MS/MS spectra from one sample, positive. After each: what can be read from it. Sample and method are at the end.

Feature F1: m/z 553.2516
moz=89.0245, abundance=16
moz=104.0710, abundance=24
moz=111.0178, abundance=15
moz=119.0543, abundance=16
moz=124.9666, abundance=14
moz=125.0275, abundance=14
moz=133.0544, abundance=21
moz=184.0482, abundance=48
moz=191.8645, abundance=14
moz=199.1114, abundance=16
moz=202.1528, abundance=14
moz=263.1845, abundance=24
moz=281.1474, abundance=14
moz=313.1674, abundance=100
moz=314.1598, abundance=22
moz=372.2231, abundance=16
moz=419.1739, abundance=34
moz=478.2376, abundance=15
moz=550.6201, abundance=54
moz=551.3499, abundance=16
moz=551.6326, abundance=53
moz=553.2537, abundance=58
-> Small ions: 111.0178 C4H3N2O2+, 104.0710 C4H10NO2+. No formula scored well. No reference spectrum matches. Eluted at 373 s.

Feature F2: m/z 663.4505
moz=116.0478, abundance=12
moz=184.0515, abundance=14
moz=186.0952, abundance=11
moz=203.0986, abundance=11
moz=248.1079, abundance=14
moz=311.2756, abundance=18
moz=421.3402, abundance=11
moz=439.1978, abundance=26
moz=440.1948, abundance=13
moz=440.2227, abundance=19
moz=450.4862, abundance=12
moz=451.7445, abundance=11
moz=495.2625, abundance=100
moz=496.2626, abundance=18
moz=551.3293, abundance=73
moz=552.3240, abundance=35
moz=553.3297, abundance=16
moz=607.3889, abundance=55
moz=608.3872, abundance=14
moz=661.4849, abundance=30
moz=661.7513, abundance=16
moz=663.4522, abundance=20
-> Tentatively Tris(2,4-di-tert-butylphenyl)phosphate, CC(C)(C)c1ccc(OP(=O)(Oc2ccc(C(C)(C)C)cc2C(C)(C)C)Oc2ccc(C(C)(C)C)cc2C(C)(C)C)c(C(C)(C)C)c1 or a related isomer (C42H63O4P, [M+H]+). Eluted at 398 s.

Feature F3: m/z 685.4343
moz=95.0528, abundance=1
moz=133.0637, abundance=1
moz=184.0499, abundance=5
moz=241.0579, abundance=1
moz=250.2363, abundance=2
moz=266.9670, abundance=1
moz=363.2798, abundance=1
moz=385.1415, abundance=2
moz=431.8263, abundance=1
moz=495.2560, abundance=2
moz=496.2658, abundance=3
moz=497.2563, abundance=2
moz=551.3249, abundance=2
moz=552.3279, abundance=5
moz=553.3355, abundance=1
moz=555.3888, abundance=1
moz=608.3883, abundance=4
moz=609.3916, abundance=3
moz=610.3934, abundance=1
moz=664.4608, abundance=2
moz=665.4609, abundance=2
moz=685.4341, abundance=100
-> Ion formula C42H63NaO4P+; adduct and structure open. Another ion of the same compound would help confirm this. Eluted at 399 s.

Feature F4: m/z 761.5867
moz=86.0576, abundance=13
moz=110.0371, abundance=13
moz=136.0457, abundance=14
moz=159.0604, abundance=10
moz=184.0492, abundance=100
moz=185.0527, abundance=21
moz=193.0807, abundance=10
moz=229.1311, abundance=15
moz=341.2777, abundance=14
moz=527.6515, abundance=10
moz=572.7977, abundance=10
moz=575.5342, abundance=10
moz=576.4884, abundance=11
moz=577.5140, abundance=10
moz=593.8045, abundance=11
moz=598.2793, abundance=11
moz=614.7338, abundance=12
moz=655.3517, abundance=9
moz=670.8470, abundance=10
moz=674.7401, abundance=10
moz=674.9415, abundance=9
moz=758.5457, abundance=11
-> Ion formula probably C42H83NO8P+. What was isolated is the M+1 isotope of that ion. Eluted at 453 s.

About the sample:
Sample origin: Homo sapiens
MS platform: maXis
Study design: Cross-sectional and some longitudinal sputum samples from adult patients were profiled by untargeted LC-MS/MS to relate sputum metabolome to disease severity and microbiome. Samples were extracted with ethyl acetate/methanol and with ethanol.
Preparation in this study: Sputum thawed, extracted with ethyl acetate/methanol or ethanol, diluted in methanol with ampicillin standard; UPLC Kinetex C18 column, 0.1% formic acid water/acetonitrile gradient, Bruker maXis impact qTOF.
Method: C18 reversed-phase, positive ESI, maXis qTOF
Material: sputum
Title: Cross Sectional CF Sputum Samples
